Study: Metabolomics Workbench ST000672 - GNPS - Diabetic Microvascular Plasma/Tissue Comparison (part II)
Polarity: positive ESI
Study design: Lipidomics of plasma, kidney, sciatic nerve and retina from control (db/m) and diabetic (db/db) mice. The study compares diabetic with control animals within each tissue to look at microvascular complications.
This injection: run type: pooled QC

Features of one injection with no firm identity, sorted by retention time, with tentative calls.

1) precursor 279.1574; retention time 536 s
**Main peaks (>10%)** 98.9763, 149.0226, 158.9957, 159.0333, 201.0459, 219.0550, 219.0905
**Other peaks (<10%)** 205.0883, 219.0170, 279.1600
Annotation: Probably not a sample metabolite as such: calcium adduct ion, CaC10H27N2O4+. Confidence 0.73.

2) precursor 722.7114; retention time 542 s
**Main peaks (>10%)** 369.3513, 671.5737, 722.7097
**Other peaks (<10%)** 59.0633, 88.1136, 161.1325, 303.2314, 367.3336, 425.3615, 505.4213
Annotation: Candidate ion formulas, none certain: C50H92NO+, score 0.18.

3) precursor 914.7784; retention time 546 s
**Main peaks (>10%)** 597.4879 [C39H65O4+], 601.5170 [C39H69O4+], 879.7416 [C57H99O6+], 914.7758 [C57H104NO7+ precursor]
**Other peaks (<10%)** 599.5020 [C39H67O4+], 617.5073, 861.7315 [C57H97O5+]
Annotation: Tentative composition C57H104NO7+.

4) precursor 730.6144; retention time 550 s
**Main peaks (>10%)** 369.3509 [C27H45+], 695.5746 [C49H75O2+], 730.6056
**Other peaks (<10%)** 147.1172, 161.1314, 184.0732, 243.2138, 287.2747, 327.2322, 367.3351
Annotation: Probably CE 22:6;O, C49H76O3, as [M+NH4]+. Confidence 0.85.

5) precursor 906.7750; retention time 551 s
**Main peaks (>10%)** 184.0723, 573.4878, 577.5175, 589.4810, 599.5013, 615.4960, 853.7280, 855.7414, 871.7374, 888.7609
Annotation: Losses from the precursor: H2O + NH3 to 871.7374.

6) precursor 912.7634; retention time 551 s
**Main peaks (>10%)** 575.5025 [C37H67O4+], 577.5182 [C37H69O4+], 599.5018 [C39H67O4+], 601.5167 [C39H69O4+], 613.4804 [C39H65O5+], 615.4955 [C39H67O5+], 824.6412, 877.7245 [C57H97O6+], 894.7238, 895.7380 [C57H99O7+]
Annotation: Tentative composition C57H102NO7+.

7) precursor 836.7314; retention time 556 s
**Main peaks (>10%)** 537.4484, 549.4860 [C35H65O4+], 563.4645 [C35H63O5+], 591.4999 [C37H67O5+], 836.7209
**Other peaks (<10%)** 523.4698 [C33H63O4+], 551.5023 [C35H67O4+], 565.4824 [C35H65O5+], 577.5198 [C37H69O4+], 819.7035 [C51H95O7+]
Annotation: C51H98NO7+; most likely C51H94O7 as [M+NH4]+. No structure assigned. Class: Glycerolipids. Confidence 0.96.

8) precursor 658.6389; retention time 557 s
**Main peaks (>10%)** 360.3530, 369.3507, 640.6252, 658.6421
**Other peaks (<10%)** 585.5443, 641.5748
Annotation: Likely inorganic or metal-containing ion. This scan alone may not settle the call. Confidence 0.71.

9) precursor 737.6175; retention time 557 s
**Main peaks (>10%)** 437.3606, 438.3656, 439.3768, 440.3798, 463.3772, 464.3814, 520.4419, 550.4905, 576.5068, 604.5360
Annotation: Tentative composition C47H81N2O4+. This ion alone may not settle the call.

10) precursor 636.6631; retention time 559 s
**Main peaks (>10%)** 268.2992 [C18H38N+], 368.3877 [C24H50NO+], 618.6503, 636.6653 [C42H86NO2+ precursor]
**Other peaks (<10%)** 286.3106 [C18H40NO+], 339.2894, 634.6356, 634.6622
Annotation: Composition C42H86NO2+; not identified further. Confidence 1.00.

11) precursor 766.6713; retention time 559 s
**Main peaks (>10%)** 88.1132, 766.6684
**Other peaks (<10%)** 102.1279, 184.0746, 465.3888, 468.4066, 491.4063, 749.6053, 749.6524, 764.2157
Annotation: Fragments with one fitting formula: 102.1279 C6H16N+, 88.1132 C5H14N+.

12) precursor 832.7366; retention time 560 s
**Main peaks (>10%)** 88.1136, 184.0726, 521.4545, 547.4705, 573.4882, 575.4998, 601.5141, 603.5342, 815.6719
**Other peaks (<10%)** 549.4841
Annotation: Tentative composition C52H98NO6+. This spectrum alone may not be enough to confirm it.

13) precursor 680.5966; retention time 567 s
**Main peaks (>10%)** 277.2161 [C18H29O2+], 295.2273 [C18H31O3+], 369.3516 [C27H45+], 663.4553, 663.5709 [C45H75O3+]
**Other peaks (<10%)** 147.1167, 161.1331, 551.3275, 607.3918, 680.6045 [C45H78NO3+ precursor]
Annotation: Tentatively CCCc1oc(CCCCCCCCC(=O)OC2CCC3(C)C(=CCC4C3CCC3(C)C(C(C)CCCC(C)C)CCC43)C2)c(C)c1C or a related isomer (C45H74O3, [M+NH4]+). Class: Steroids and steroid derivatives. Confidence 0.53.
Chance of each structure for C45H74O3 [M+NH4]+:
CCCCCc1oc(CCCCCCC(=O)OC2CCC3(C)C(=CCC4C3CCC3(C)C(C(C)CCCC(C)C)CCC43)C2)c(C)c1C 14%
CCCc1oc(CCCCCCCCC(=O)OC2CCC3(C)C(=CCC4C3CCC3(C)C(C(C)CCCC(C)C)CCC43)C2)c(C)c1C 10%
other 76%

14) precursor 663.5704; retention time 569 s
**Main peaks (>10%)** 277.2172 [C18H29O2+], 295.2270 [C18H31O3+], 369.3524 [C27H45+], 663.5678 [C45H75O3+ precursor]
**Other peaks (<10%)** 135.1177, 147.1160, 161.1322, 179.1428, 243.2116, 607.3911
Annotation: C45H75O3+; most likely C45H74O3 as [M+H]+. No structure assigned. Class: Steroids and steroid derivatives. Confidence 1.00.
Chance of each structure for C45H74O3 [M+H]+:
CCCCCc1oc(CCCCCCC(=O)OC2CCC3(C)C(=CCC4C3CCC3(C)C(C(C)CCCC(C)C)CCC43)C2)c(C)c1C 14%
other 86%

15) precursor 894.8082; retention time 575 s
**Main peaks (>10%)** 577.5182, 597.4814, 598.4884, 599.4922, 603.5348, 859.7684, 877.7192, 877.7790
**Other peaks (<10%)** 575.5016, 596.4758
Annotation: Not annotated.

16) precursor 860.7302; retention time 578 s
**Main peaks (>10%)** 88.1135, 549.4860 [C35H65O4+], 573.4833, 575.5011 [C37H67O4+], 601.5165 [C39H69O4+], 843.7035 [C53H95O7+]
**Other peaks (<10%)** 547.4719 [C35H63O4+], 577.5198 [C37H69O4+], 587.4668, 603.5306
Annotation: Tentative composition C53H98NO7+.

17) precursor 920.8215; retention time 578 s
**Main peaks (>10%)** 601.5157, 603.5331 [C39H71O4+], 605.5482 [C39H73O4+], 885.7832, 903.7935
**Other peaks (<10%)** 575.4999, 619.5239, 620.5325, 621.5342, 629.5549
Annotation: Tentative composition C57H110NO7+.

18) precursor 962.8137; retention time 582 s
**Main peaks (>10%)** 88.1133, 651.5336 [C43H71O4+], 945.7495
**Other peaks (<10%)** 573.4907 [C37H65O4+], 601.5131, 603.5455, 652.5123, 663.4923, 911.7933, 927.7569
Annotation: Tentative composition C62H108NO6+. Confidence 0.57.

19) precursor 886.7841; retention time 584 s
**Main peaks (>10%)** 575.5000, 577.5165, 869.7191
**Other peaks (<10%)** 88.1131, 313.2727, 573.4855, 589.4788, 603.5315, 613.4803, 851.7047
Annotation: Composition C56H104NO6+; not identified further. This scan alone may not settle the call.

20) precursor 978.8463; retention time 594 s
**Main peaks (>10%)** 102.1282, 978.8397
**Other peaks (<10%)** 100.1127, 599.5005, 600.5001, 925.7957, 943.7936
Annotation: Fragments with one fitting formula: 102.1282 C6H16N+, 100.1127 C6H14N+.

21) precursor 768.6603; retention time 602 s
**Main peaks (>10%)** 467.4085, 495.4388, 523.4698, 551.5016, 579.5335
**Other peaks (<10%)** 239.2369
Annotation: Tentative composition C53H86NO2+. This scan alone may not settle the call.

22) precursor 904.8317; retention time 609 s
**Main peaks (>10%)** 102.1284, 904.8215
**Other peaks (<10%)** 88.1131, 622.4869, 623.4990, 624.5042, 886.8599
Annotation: Tentative composition C57H110NO6+. Confidence 0.86.

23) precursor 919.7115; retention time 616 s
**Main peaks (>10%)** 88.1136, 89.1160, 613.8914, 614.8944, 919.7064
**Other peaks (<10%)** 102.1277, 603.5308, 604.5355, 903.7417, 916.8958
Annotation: Composition C57H100KO6+; not identified further. This ion alone may not settle the call.

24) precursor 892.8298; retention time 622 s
**Main peaks (>10%)** 88.1131, 892.8287 [C56H110NO6+ precursor]
**Other peaks (<10%)** 262.2519, 552.4993, 577.5085 [C36H67NO4+•], 577.5308, 579.5276, 619.5188, 857.6913, 875.8778
Annotation: Tentative composition C56H110NO6+. Class: Glycerolipids. This scan alone may not settle the call. Confidence 0.90.

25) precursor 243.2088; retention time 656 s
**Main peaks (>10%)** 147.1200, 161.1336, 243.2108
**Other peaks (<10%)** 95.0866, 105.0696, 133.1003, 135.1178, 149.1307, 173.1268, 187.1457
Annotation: Tentative composition C18H27+. This scan alone may not settle the call.

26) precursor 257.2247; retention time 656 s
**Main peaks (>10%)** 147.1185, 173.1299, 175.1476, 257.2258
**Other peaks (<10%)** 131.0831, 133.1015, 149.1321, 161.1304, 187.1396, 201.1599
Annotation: Tentative composition C19H29+. This spectrum alone may not be enough to confirm it.

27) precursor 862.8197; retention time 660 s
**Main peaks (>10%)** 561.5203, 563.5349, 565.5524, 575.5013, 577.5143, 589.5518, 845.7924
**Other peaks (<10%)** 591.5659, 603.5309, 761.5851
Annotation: Tentative composition C55H108NO5+. This ion alone may not settle the call.

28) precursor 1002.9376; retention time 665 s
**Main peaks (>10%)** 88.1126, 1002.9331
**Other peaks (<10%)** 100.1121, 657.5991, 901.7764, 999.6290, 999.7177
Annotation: Fragments with one fitting formula: 100.1121 C6H14N+, 88.1126 C5H14N+.

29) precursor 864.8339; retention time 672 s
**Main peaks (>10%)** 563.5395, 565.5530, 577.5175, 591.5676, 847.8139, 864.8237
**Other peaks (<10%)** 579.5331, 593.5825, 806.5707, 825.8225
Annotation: Composition C55H110NO5+; not identified further. This scan alone may not settle the call.

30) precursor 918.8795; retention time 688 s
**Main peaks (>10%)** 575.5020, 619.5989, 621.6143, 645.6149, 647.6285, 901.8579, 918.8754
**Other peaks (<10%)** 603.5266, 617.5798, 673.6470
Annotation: Losses from the precursor: NH3 to 901.8579. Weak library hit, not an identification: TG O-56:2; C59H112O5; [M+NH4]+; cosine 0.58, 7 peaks.
